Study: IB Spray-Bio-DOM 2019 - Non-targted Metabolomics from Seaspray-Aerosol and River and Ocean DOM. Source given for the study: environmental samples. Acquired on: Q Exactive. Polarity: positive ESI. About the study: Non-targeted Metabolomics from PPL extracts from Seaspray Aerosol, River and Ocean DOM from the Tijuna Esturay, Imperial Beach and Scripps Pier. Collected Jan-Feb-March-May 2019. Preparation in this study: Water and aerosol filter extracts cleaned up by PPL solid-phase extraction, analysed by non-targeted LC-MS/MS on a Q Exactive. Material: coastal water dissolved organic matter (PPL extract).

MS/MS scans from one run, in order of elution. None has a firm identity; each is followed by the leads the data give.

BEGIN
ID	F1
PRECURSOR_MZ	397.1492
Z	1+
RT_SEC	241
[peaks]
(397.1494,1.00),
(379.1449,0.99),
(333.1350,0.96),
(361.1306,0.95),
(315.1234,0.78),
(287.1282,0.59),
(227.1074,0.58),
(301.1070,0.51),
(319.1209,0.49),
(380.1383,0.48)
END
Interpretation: C19H25O9+; most likely C19H24O9 as [M+H]+. No structure assigned. (p = 0.96).
Peaks: 397.1494 precursor | 315.1234 C18H19O5+ (CH6O4 lost) | 301.1070 C17H17O5+ (C2H8O4 lost) | 287.1282 C17H19O4+ | 227.1074 C15H15O2+

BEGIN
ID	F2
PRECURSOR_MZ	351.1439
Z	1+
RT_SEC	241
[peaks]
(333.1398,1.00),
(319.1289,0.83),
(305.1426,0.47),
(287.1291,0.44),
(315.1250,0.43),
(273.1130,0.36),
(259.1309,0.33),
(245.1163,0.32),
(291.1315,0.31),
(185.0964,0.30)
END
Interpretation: Losses from the precursor: CH2O2 + H2O to 287.1291.

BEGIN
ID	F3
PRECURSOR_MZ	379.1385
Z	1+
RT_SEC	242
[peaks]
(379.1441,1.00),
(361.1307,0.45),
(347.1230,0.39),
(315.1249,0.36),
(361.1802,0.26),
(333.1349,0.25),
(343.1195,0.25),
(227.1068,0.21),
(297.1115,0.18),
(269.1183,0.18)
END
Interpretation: Not annotated.

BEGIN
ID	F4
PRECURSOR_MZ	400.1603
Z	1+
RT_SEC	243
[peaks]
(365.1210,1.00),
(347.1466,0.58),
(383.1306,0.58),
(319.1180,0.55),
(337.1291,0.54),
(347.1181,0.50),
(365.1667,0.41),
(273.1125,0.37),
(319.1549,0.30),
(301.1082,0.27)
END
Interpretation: C18H26NO9+; most likely C18H22O9 as [M+NH4]+. No structure assigned.

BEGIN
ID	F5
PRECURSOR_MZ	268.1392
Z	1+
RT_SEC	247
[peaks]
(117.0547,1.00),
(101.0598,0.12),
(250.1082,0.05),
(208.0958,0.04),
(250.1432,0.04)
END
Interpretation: C10H22NO7+; most likely C10H18O7 as [M+NH4]+. No structure assigned. (p = 0.90).
Peaks: 117.0547 C5H9O3+ | 101.0598 C5H9O2+

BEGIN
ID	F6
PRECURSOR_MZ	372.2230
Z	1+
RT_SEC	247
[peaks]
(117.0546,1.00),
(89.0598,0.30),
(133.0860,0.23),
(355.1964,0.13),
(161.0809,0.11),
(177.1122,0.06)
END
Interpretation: Likely COC(=O)COCCOCCOCCOCCOCCOCCO (C15H30O9, [M+NH4]+). Class: Carboxylic acids and derivatives. (p = 0.73).
Peaks: 355.1964 C15H31O9+ (NH3 lost) | 177.1122 C8H17O4+ | 161.0809 C7H13O4+ | 133.0860 C6H13O3+ | 117.0546 C5H9O3+ | 89.0598 C4H9O2+
Chance of each structure for C15H30O9 [M+NH4]+: 73% COC(=O)COCCOCCOCCOCCOCCOCCO | 5% O=C(O)CCOCCOCCOCCOCCOCCOCCO | 22% other

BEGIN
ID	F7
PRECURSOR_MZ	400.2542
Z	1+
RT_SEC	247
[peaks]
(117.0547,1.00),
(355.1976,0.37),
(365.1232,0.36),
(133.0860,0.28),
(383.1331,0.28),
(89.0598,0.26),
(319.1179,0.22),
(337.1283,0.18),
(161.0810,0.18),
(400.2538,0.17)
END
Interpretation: Best ion formula, uncertain: C17H38NO9+.

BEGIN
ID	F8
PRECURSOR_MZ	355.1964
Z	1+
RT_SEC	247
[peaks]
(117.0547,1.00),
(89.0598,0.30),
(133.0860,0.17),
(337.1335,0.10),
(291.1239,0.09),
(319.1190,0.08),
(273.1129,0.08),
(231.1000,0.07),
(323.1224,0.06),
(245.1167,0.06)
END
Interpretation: [M+H]+ of C15H30O9; a weak lead is COC(=O)COCCOCCOCCOCCOCCOCCO or something close to it. Class: Carboxylic acids and derivatives. (p = 0.51).
Peaks: 133.0860 C6H13O3+ | 117.0547 C5H9O3+ | 89.0598 C4H9O2+
Chance of each structure for C15H30O9 [M+H]+: 27% COC(=O)COCCOCCOCCOCCOCCOCCO | 73% other

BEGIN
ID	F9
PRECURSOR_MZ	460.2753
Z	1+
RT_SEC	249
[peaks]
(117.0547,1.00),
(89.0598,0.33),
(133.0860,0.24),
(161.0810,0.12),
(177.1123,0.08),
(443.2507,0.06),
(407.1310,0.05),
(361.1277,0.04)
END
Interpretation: Likely COC(=O)COCCOCCOCCOCCOCCOCCOCCOCCO (C19H38O11, [M+NH4]+). Class: Carboxylic acids and derivatives. (p = 0.72).
Peaks: 177.1123 C8H17O4+ | 161.0810 C7H13O4+ | 133.0860 C6H13O3+ | 117.0547 C5H9O3+ | 89.0598 C4H9O2+
Chance of each structure for C19H38O11 [M+NH4]+: 72% COC(=O)COCCOCCOCCOCCOCCOCCOCCOCCO | 5% O=C(O)CCOCCOCCOCCOCCOCCOCCOCCOCCO | 23% other

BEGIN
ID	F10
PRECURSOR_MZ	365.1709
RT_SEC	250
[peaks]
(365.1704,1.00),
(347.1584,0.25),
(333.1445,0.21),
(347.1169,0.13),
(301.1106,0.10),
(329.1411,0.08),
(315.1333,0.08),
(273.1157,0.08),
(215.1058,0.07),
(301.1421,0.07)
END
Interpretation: Best ion formula, uncertain: C18H25N2O6+. A better scan would help confirm this.

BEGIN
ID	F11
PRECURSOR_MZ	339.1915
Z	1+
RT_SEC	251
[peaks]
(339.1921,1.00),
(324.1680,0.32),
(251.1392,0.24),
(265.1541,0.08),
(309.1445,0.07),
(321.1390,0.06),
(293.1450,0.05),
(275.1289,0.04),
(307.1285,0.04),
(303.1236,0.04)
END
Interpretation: Best ion formula, uncertain: C17H27N2O5+. A better scan would help confirm this. (p = 0.77).
Peaks: 339.1921 precursor | 324.1680 C16H24N2O5+• | 309.1445 C15H21N2O5+ (C2H6 lost) | 275.1289 C16H19O4+ (CH8N2O lost) | 265.1541 C14H21N2O3+ (C3H6O2 lost) | 251.1392 C13H19N2O3+ (C4H8O2 lost)

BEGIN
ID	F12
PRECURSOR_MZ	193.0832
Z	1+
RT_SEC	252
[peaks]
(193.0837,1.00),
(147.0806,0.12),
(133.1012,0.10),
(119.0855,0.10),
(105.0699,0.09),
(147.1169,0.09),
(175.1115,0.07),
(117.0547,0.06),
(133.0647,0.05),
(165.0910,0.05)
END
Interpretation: Best ion formula, uncertain: C9H14NaO3+. (p = 0.82).
Peaks: 193.0837 precursor | 133.0647 C9H9O+ (H5NaO2 lost) | 119.0855 C9H11+ (H3NaO3 lost) | 117.0547 C5H9O3+ (C4H5Na lost) | 105.0699 C8H9+ (CH5NaO3 lost)

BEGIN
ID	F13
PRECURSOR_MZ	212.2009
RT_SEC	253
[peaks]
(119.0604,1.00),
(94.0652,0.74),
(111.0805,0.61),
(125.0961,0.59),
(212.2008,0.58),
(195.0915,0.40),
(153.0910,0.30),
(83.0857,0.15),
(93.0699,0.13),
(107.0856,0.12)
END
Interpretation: C13H26NO+; most likely C13H25NO as [M+H]+. No structure assigned. (p = 0.80).
Peaks: 212.2008 precursor | 125.0961 C8H13O+ (C5H13N lost) | 111.0805 C7H11O+ | 107.0856 C8H11+ | 94.0652 C6H8N+ | 93.0699 C7H9+ | 83.0857 C6H11+

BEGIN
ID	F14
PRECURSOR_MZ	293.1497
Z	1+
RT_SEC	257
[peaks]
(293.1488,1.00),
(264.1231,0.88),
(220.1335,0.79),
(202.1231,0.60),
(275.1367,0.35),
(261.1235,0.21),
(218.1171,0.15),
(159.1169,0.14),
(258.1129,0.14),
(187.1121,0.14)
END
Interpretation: Best ion formula, uncertain: C15H21N2O4+. (p = 0.84).
Peaks: 293.1488 precursor | 264.1231 C14H18NO4+ (CH3N lost) | 261.1235 C14H17N2O3+ (CH4O lost) | 258.1129 C15H16NO3+ (H2O + NH3 lost) | 220.1335 C13H18NO2+ (C2H3NO2 lost) | 218.1171 C13H16NO2+ (C2H5NO2 lost) | 202.1231 C13H16NO+ (C2H5NO3 lost) | 187.1121 C13H15O+ | 159.1169 C12H15+
Chance of each structure for C15H20N2O4 [M+H]+: 17% Epiderstatin, CC1CC(C)C(O)=NC1=CC(=O)CC1CC(=O)N=C(O)C1 | 9% Bripiodionen, CC(C)C1OC(=C2C(=O)C(CC(N)=O)N=C2O)C=CC1C | 74% other

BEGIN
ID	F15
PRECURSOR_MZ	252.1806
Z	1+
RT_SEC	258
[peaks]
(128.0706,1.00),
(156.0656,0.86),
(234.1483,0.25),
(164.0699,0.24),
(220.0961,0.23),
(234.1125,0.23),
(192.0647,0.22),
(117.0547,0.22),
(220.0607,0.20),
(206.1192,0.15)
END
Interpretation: No annotation.

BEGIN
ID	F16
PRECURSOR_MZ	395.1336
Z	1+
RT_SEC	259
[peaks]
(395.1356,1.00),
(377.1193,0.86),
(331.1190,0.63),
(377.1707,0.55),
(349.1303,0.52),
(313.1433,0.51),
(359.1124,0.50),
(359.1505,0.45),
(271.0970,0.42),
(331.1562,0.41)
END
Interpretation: C19H23O9+; most likely C19H22O9 as [M+H]+. No structure assigned. (p = 0.87).
Peaks: 395.1356 precursor | 359.1124 C19H19O7+ (2 H2O lost) | 271.0970 C16H15O4+

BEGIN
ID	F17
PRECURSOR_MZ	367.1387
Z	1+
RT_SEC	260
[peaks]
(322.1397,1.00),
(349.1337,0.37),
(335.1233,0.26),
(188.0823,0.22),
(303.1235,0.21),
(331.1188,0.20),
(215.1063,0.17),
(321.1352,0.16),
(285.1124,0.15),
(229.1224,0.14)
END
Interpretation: C18H23O8+; most likely C18H22O8 as [M+H]+. No structure assigned.

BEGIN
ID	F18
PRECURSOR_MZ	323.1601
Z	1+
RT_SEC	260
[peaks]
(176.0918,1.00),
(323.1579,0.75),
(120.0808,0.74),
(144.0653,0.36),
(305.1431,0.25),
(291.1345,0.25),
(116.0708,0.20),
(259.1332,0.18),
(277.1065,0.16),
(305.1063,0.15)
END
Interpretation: Candidate ion formulas, none certain: C16H23N2O5+ (71% of fragment height). If right, neutral C16H22N2O5, [M+H]+. Under C16H23N2O5+: peaks explained: 291.1345 C15H19N2O4+, 277.1065 C15H17O5+, 176.0918 C7H14NO4+, 144.0653 C6H10NO3+, 120.0808 C8H10N+, 116.0708 C5H10NO2+. Losses from the precursor: CH4O to 291.1345, C8H13NO5 to 120.0808.

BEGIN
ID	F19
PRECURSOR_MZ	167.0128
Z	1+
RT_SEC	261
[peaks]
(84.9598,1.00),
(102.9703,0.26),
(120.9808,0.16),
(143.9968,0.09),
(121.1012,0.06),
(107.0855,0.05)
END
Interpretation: Likely inorganic or metal-containing ion. (p = 0.80)

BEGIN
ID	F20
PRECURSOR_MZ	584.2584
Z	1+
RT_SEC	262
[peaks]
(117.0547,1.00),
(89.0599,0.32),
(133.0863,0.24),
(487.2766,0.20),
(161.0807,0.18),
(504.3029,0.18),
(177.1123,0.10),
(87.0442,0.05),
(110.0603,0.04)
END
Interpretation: C21H46NO15S+; most likely C21H42O15S as [M+NH4]+. No structure assigned. (p = 0.79).
Peaks: 504.3029 C21H46NO12+ (SO3 lost) | 487.2766 C21H43O12+ (H3NO3S lost) | 177.1123 C8H17O4+ | 161.0807 C7H13O4+ | 133.0863 C6H13O3+ | 117.0547 C5H9O3+ | 89.0599 C4H9O2+ | 87.0442 C4H7O2+
Chance of each structure for C21H42O15S [M+NH4]+: 16% COC(=O)COCCOCCOCCOCCOCCOCCOCCOCCOCCOS(=O)(=O)O (in silico) | 84% other

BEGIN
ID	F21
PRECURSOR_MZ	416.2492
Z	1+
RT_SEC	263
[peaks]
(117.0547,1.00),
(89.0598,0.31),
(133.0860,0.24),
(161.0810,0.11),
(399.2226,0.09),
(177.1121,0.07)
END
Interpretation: [M+NH4]+ of C17H34O10; a weak lead is COC(=O)COCCOCCOCCOCCOCCOCCOCCO or something close to it. Class: Carboxylic acids and derivatives. (p = 0.52).
Peaks: 399.2226 C17H35O10+ (NH3 lost) | 177.1121 C8H17O4+ | 161.0810 C7H13O4+ | 133.0860 C6H13O3+ | 117.0547 C5H9O3+ | 89.0598 C4H9O2+
Chance of each structure for C17H34O10 [M+NH4]+: 38% COC(=O)COCCOCCOCCOCCOCCOCCOCCO | 62% other

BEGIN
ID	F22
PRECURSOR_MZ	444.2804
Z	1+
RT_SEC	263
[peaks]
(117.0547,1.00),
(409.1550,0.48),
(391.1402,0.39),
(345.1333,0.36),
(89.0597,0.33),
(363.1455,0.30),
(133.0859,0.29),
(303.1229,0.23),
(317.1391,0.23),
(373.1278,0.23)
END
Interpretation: C19H42NO10+; most likely C19H38O10 as [M+NH4]+. No structure assigned. Much of the strong signal is not assigned to this ion.

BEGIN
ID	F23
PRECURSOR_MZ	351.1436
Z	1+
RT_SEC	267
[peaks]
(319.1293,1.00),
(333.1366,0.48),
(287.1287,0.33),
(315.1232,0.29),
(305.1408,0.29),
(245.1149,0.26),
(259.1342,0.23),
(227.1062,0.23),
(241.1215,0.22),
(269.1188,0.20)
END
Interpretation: Losses from the precursor: 2 H2O to 315.1232, CH2O2 + H2O to 287.1287.

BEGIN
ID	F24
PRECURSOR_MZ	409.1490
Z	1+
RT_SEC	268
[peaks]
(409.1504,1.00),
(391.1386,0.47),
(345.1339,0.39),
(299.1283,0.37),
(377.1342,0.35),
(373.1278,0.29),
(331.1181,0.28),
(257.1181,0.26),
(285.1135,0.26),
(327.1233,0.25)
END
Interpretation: [M+H]+ of C20H24O9; probably Eurycomanone, C=C1C(O)C2(O)OCC34C(CC5C(C)=CC(=O)C(O)C5(C)C23)OC(=O)C(O)C14O or a near isomer. (p = 0.80).
Peaks: 409.1504 precursor | 391.1386 C20H23O8+ (H2O lost) | 373.1278 C20H21O7+ (2 H2O lost) | 345.1339 C19H21O6+ (CH2O2 + H2O lost) | 331.1181 C18H19O6+ (C2H6O3 lost) | 327.1233 C19H19O5+ (CH6O4 lost) | 299.1283 C18H19O4+ | 257.1181 C16H17O3+
Chance of each structure for C20H24O9 [M+H]+: 44% Eurycomanone, C=C1C(O)C2(O)OCC34C(CC5C(C)=CC(=O)C(O)C5(C)C23)OC(=O)C(O)C14O | 17% CC1=CC(=O)C(O)C2(C)C1CC1OC(=O)C(O)C3(O)C(C)C4(O)C(=O)OCC13C42 | 7% CC1C(=O)OC2C(O)C34C5CC(C(C)(C)C)C36CC(=O)OC6OC4(C(=O)O5)C12O | 3% CC1=CC(=O)C(O)C2(C)C1CC1OC(=O)CC3(O)C4(CO4)C(O)C4(O)OCC13C42 (in silico) | 29% other

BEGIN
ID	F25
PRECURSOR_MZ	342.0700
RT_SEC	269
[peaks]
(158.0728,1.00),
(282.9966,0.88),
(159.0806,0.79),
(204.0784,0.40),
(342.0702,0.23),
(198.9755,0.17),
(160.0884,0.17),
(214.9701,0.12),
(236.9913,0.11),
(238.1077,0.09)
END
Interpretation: Best ion formula, uncertain: C15H21BrNO3+. (p = 0.65).
Peaks: 342.0702 precursor | 282.9966 C12H12BrO3+ (C3H9N lost) | 236.9913 C11H10BrO+ | 214.9701 C8H8BrO2+ | 204.0784 C12H12O3+• | 198.9755 C8H8BrO+ | 160.0884 C11H12O+• | 159.0806 C11H11O+ | 158.0728 C11H10O+•

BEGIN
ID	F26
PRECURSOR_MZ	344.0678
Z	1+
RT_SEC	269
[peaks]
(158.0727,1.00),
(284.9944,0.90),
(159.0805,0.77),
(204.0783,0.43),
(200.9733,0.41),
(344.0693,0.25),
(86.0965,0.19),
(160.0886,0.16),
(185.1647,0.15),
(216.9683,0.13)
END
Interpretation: Likely calcium adduct ion: CaC9H22NO8S+. (p = 0.66)

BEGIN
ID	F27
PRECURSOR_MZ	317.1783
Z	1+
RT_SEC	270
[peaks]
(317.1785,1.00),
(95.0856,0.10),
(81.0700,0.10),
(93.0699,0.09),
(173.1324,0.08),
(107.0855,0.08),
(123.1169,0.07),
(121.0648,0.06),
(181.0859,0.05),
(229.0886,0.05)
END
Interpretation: Best ion formula, uncertain: C16H29O4S+. This ion alone may not settle the call. (p = 0.64).
Peaks: 317.1785 precursor | 229.0886 C11H17O3S+ (C5H12O lost) | 181.0859 C10H13O3+ | 173.1324 C13H17+ | 123.1169 C9H15+ | 121.0648 C8H9O+ | 107.0855 C8H11+ | 95.0856 C7H11+ | 93.0699 C7H9+ | 81.0700 C6H9+

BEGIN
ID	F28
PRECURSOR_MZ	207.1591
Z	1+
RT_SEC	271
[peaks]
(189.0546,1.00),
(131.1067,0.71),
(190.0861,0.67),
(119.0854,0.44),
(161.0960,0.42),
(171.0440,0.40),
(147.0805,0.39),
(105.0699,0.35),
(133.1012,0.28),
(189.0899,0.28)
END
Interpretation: C10H23O4+; most likely C10H22O4 as [M+H]+. No structure assigned. Much of the strong signal is not assigned to this ion.

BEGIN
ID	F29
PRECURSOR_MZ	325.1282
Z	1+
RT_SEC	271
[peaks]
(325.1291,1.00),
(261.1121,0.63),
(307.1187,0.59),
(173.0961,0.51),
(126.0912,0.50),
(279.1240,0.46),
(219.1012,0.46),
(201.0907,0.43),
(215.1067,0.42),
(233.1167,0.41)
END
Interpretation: C16H21O7+; most likely C16H20O7 as [M+H]+. No structure assigned. (p = 0.83).
Peaks: 325.1291 precursor | 307.1187 C16H19O6+ (H2O lost) | 261.1121 C15H17O4+ (CH2O2 + H2O lost) | 233.1167 C14H17O3+ (C2H4O4 lost) | 219.1012 C13H15O3+ | 215.1067 C14H15O2+ | 201.0907 C13H13O2+ | 173.0961 C12H13O+

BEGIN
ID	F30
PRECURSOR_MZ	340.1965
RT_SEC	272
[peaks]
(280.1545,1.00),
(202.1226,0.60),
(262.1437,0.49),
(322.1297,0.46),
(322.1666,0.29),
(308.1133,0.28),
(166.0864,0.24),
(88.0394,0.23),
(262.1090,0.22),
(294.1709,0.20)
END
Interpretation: Best ion formula, uncertain: C14H30NO8+. A better scan would help confirm this. Much of the strong signal is not assigned to this ion.

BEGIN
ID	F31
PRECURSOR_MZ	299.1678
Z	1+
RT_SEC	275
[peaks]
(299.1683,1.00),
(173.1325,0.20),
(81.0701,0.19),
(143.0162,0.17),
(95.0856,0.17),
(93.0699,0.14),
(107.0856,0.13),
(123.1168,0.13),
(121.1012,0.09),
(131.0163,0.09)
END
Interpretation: Best ion formula, uncertain: C16H27O3S+. A better scan would help confirm this. (p = 0.74).
Peaks: 299.1683 precursor | 173.1325 C13H17+ | 143.0162 C6H7O2S+ | 131.0163 C5H7O2S+ | 123.1168 C9H15+ | 121.1012 C9H13+ | 107.0856 C8H11+ | 95.0856 C7H11+ | 93.0699 C7H9+ | 81.0701 C6H9+

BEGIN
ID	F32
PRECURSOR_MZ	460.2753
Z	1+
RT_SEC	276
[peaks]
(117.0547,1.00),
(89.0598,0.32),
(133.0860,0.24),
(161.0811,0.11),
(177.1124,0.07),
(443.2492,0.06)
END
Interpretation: Likely COC(=O)COCCOCCOCCOCCOCCOCCOCCOCCO (C19H38O11, [M+NH4]+). Class: Carboxylic acids and derivatives. (p = 0.74).
Peaks: 443.2492 C19H39O11+ (NH3 lost) | 177.1124 C8H17O4+ | 161.0811 C7H13O4+ | 133.0860 C6H13O3+ | 117.0547 C5H9O3+ | 89.0598 C4H9O2+
Chance of each structure for C19H38O11 [M+NH4]+: 74% COC(=O)COCCOCCOCCOCCOCCOCCOCCOCCO | 5% O=C(O)CCOCCOCCOCCOCCOCCOCCOCCOCCO | 21% other

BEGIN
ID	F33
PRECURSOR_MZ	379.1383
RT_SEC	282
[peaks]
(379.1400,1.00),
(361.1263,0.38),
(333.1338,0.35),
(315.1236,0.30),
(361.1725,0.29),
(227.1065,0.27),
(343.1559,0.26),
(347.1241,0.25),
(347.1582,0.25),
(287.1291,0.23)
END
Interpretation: Composition C19H23O8+; not identified further. (p = 0.94).
Peaks: 379.1400 precursor | 333.1338 C18H21O6+ (CH2O2 lost) | 315.1236 C18H19O5+ (CH2O2 + H2O lost) | 227.1065 C15H15O2+

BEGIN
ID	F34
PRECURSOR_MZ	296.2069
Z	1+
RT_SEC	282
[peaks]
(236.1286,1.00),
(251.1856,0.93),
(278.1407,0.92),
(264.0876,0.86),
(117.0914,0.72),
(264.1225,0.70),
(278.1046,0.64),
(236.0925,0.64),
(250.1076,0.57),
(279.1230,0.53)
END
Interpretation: Composition C13H30NO6+; not identified further. A better scan would help confirm this. Much of the strong signal is not assigned to this ion.
